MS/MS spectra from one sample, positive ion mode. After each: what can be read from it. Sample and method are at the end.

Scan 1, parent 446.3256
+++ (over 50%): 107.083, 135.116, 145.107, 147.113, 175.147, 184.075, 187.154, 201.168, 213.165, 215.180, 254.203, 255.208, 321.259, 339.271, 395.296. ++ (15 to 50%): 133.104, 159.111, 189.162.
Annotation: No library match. No formula scored well. It comes off at 5.5 min.

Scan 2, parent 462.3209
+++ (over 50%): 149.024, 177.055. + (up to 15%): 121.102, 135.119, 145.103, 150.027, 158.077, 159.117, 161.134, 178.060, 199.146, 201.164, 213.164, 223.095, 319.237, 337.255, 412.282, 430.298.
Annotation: Tentative composition C27H44NO5+. It comes off at 4.9 min.

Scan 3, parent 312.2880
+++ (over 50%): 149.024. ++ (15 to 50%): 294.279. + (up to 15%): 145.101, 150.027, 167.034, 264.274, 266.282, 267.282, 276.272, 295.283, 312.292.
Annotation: Composition C19H38NO2+; not identified further. A better scan would help confirm this. Much of the strong signal is not assigned to this ion. It comes off at 5.3 min.

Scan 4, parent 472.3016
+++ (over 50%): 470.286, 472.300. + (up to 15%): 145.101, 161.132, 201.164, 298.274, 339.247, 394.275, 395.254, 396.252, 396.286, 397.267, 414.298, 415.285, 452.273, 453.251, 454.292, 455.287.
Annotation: Composition C26H43NNaO5+; not identified further. It comes off at 5.1 min.

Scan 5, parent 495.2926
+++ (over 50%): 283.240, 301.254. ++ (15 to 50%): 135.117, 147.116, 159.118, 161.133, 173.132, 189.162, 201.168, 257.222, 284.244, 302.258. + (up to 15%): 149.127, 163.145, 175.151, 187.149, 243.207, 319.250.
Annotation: Likely formula C27H42O8 ([M+H]+, ion C27H43O8+). Class: Steroids and steroid derivatives. It comes off at 5.0 min.
Structure candidates for C27H42O8 [M+H]+, most likely first: 19% CC(=O)C1CCC2C3CCC4CC(OC5OC(C(=O)O)C(O)C(O)C5O)CCC4(C)C3CCC12C (in silico); 81% none of these

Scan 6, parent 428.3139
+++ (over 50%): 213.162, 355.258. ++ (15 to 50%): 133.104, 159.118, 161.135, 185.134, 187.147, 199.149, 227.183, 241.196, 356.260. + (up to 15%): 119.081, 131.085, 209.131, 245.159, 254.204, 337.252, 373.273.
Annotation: Tentative composition C27H42NO3+. It comes off at 5.0 min.

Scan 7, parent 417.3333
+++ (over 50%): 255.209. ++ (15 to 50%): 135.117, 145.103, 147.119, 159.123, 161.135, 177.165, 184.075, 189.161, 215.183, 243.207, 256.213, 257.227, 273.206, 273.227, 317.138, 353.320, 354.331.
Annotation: Composition C27H45O3+; not identified further. A better scan would help confirm this. Much of the strong signal is not assigned to this ion. It comes off at 5.3 min.

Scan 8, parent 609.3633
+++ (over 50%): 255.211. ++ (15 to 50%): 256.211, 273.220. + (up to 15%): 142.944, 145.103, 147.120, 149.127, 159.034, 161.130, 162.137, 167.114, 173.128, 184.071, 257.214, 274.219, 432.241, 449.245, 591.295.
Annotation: Tentative composition C33H53O10+. A better scan would help confirm this. It comes off at 5.5 min.

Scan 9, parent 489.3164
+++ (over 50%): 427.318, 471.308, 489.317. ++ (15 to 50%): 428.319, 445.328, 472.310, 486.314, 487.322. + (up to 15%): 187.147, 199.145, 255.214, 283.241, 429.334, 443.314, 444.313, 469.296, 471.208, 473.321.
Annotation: Likely formula C27H46O6 ([M+Na]+, ion C27H46NaO6+). It comes off at 5.2 min.
Structure candidates for C27H46O6 [M+Na]+, most likely first: 7% CC(CCC(O)C(C)C(=O)O)C1CCC2C3C(O)CC4CC(O)CCC4(C)C3CC(O)C12C; 5% CC(CCCC(C)(O)C(=O)O)C1CCC2C3C(O)CC4CC(O)CCC4(C)C3CC(O)C12C; 88% none of these

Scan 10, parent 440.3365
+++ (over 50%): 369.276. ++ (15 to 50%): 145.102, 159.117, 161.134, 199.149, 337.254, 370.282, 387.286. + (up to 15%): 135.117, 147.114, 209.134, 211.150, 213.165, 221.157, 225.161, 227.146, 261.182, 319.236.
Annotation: [M+NH4]+ of C25H42O5; probably Cholic Acid, Methyl Ester, COC(=O)CCC(C)C1CCC2C3C(O)CC4CC(O)CCC4(C)C3CC(O)C12C or a near isomer. Class: Steroids and steroid derivatives. It comes off at 5.7 min.
Structure candidates for C25H42O5 [M+NH4]+, most likely first: 27% Cholic Acid, Methyl Ester, COC(=O)CCC(C)C1CCC2C3C(O)CC4CC(O)CCC4(C)C3CC(O)C12C; 6% CC(CC(C)C1CCC2C3C(O)CC4CC(O)CCC4(C)C3CC(O)C12C)C(=O)O; 3% COC(=O)CCC(C)C1CC(O)C2C3C(O)CC4CC(O)CCC4(C)C3CCC12C; 64% none of these

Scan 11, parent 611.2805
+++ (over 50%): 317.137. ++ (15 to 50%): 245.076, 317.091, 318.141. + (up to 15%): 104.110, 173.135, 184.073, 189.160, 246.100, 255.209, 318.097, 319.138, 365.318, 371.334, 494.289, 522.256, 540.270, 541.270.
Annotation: Tentative composition C32H44NaO10+. It comes off at 5.3 min.

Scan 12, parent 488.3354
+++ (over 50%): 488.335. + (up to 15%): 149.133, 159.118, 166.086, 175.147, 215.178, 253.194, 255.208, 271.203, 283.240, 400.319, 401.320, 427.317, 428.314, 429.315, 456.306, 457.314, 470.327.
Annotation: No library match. No formula scored well. Losses from the precursor: H2O to 470.327, C2H4O2 to 428.314. By mass alone: 149.133 C11H17+. It comes off at 5.1 min.

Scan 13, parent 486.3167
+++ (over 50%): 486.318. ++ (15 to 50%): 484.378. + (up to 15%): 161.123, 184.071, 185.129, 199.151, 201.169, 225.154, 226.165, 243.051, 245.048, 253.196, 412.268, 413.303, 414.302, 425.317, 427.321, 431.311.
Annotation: Tentative composition C27H45NNaO5+. This ion alone may not settle the call. It comes off at 5.0 min.

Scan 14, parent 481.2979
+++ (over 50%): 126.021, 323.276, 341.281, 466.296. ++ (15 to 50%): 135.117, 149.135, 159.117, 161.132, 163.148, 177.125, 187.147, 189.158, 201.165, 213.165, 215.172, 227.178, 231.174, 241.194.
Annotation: Composition C27H45O5S+; not identified further. Class: Steroids and steroid derivatives. A better scan would help confirm this. It comes off at 5.3 min.

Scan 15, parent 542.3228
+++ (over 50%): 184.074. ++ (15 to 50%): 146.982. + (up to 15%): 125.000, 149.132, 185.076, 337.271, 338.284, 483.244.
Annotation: Tentative composition C26H50NNaO7P+. Class: Glycerophospholipids. It comes off at 5.7 min.

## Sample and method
Source given for the study: animalia
Mass spectrometer: maXis
Preparation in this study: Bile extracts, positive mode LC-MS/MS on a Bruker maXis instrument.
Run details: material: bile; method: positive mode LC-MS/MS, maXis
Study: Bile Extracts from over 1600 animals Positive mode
